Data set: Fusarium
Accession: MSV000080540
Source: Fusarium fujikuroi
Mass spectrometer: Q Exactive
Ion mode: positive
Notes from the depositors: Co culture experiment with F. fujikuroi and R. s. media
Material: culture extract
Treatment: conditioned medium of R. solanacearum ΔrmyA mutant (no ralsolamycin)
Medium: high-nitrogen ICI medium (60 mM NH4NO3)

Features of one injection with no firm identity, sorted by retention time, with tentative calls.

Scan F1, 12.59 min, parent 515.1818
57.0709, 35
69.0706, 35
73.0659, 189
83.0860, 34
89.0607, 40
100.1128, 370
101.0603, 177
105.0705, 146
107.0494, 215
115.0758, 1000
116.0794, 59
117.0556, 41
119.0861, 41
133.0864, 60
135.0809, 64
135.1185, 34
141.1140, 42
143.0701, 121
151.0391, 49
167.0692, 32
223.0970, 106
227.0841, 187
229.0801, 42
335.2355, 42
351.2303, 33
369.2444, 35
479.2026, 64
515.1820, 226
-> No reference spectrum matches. Formula: undetermined. Fragments with one fitting formula: 105.0705 C8H9+, 100.1128 C6H14N+, 73.0659 C4H9O+.

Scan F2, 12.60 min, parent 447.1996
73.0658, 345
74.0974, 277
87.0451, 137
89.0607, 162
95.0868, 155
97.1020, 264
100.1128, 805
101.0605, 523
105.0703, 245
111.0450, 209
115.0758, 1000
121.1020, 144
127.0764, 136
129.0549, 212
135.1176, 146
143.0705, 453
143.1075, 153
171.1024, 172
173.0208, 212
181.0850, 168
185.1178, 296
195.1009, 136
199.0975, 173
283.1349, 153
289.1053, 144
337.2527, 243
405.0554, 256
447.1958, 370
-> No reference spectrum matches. Formula: undetermined. Fragments with one fitting formula: 101.0605 C5H9O2+, 100.1128 C6H14N+, 73.0658 C4H9O+.

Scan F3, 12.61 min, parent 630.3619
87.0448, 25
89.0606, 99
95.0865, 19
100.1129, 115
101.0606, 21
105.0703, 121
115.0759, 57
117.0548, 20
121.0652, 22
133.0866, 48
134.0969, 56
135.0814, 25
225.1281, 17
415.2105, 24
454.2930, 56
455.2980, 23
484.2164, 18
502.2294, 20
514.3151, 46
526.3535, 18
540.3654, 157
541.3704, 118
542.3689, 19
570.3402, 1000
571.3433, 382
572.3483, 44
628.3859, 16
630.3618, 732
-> Tentative composition C33H53NNaO9+. (p = 0.53)

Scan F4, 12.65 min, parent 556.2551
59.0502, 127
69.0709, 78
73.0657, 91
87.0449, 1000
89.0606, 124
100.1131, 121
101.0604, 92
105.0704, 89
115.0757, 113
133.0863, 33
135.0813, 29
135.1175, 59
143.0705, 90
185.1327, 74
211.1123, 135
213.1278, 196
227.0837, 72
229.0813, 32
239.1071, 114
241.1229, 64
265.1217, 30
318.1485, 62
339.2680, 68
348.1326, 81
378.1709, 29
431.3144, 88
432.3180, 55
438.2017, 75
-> Tentative composition C30H38NO9+. This ion alone may not settle the call. (p = 0.60)

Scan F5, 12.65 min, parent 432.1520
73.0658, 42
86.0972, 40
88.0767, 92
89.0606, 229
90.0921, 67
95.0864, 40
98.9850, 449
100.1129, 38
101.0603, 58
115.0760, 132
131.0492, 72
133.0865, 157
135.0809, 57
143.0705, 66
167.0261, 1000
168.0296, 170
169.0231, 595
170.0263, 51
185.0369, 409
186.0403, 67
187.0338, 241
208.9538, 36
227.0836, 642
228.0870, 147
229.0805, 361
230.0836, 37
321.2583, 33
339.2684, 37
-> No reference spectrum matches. Formula: undetermined. Fragments with one fitting formula: 90.0921 C4H12NO+, 89.0606 C4H9O2+, 88.0767 C4H10NO+.

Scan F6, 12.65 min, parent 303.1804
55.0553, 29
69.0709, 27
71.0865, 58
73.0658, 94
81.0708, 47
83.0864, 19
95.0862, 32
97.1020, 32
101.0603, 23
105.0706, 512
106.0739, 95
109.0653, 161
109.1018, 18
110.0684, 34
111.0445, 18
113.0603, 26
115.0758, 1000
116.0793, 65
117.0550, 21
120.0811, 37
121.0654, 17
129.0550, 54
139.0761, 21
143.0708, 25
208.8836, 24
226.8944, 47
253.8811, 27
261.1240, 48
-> Tentative composition C15H27O6+. This ion alone may not settle the call. (p = 0.89)

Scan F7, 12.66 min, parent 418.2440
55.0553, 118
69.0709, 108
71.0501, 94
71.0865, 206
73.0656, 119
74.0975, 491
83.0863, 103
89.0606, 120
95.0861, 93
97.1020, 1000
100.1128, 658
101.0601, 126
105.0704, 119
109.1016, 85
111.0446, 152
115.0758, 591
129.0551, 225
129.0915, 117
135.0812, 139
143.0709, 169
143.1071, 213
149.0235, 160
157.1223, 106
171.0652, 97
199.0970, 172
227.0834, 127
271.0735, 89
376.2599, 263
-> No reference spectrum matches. Tentative formulas, best first: C20H36NO8+, score 0.57. Fragments with one fitting formula: 100.1128 C6H14N+, 97.1020 C7H13+, 74.0975 C4H12N+.

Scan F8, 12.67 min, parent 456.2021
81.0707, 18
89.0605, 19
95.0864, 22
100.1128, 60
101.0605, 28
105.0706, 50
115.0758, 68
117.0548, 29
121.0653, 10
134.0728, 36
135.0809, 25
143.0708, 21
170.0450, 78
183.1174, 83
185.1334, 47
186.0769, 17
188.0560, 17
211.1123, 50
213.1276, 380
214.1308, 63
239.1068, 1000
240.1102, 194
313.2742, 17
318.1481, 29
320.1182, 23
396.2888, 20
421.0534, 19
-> Tentative composition C25H30NO7+. (p = 0.53)

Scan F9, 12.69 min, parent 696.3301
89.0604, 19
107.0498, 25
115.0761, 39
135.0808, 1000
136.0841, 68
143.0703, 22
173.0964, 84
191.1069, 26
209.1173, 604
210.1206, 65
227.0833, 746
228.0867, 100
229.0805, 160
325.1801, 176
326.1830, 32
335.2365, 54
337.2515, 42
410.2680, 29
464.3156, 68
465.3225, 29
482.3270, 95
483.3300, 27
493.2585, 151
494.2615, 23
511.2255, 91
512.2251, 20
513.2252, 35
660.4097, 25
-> Ion C39H51ClNO8+, likely [M+NH4]+ of C39H47ClO8; structure open. Class: Benzene and substituted derivatives. (p = 0.90).
Possible structures for C39H47ClO8 [M+NH4]+ (probability): CC(C)(c1ccc(OCC(O)CO)cc1)c1ccc(OCC(O)COc2ccc(C(C)(C)c3ccc(OCC(O)CCl)cc3)cc2)cc1 (in silico), p=0.21; something else, p=0.79

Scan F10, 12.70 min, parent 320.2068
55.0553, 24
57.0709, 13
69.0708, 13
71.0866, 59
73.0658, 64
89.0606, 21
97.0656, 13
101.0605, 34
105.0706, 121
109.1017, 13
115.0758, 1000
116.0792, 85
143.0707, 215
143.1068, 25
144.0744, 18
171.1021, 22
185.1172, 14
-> Ion C15H30NO6+, likely [M+NH4]+ of C15H26O6; structure open. (p = 0.86)

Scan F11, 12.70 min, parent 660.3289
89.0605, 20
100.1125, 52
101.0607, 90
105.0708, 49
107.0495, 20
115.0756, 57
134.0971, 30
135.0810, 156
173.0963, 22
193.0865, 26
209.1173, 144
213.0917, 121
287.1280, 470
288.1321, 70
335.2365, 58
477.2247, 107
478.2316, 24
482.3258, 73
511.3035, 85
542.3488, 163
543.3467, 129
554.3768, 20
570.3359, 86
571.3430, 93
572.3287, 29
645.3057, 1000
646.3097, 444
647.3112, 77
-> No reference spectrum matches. Formula: undetermined. Fragments with one fitting formula: 101.0607 C5H9O2+, 100.1125 C6H14N+.

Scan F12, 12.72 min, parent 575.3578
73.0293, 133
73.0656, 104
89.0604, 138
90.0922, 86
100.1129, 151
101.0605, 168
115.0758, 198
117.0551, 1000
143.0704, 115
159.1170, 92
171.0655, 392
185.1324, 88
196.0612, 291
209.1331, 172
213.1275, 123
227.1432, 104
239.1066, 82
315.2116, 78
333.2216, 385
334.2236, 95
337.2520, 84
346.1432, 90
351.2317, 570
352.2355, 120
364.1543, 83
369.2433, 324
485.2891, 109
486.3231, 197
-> Tentative composition C33H51O8+. (p = 0.57)

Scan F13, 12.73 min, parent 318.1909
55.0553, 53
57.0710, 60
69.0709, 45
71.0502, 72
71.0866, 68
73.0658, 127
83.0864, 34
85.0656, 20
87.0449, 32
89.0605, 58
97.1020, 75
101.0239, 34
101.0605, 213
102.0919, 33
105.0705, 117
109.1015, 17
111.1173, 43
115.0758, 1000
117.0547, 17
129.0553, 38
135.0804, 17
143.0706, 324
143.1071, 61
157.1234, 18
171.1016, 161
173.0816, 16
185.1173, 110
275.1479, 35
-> Ion C15H28NO6+, likely [M+NH4]+ of C15H24O6; structure open. (p = 0.77)

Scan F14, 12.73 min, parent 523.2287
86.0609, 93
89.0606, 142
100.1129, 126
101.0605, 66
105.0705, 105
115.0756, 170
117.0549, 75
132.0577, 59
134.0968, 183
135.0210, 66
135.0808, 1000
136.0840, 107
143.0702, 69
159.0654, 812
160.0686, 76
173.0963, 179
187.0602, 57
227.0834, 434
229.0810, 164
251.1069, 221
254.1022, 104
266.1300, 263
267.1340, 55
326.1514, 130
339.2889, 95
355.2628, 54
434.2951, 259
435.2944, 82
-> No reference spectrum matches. Formula: undetermined. Fragments with one fitting formula: 134.0968 C9H12N+, 100.1129 C6H14N+, 89.0606 C4H9O2+.

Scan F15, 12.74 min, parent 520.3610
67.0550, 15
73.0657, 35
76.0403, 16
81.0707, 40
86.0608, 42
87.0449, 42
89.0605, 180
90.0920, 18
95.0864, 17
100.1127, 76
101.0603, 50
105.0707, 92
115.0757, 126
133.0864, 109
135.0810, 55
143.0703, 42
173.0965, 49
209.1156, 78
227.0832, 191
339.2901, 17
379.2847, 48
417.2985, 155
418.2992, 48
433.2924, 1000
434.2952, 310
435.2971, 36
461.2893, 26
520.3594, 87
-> Tentative composition C30H50NO6+. This ion alone may not settle the call.
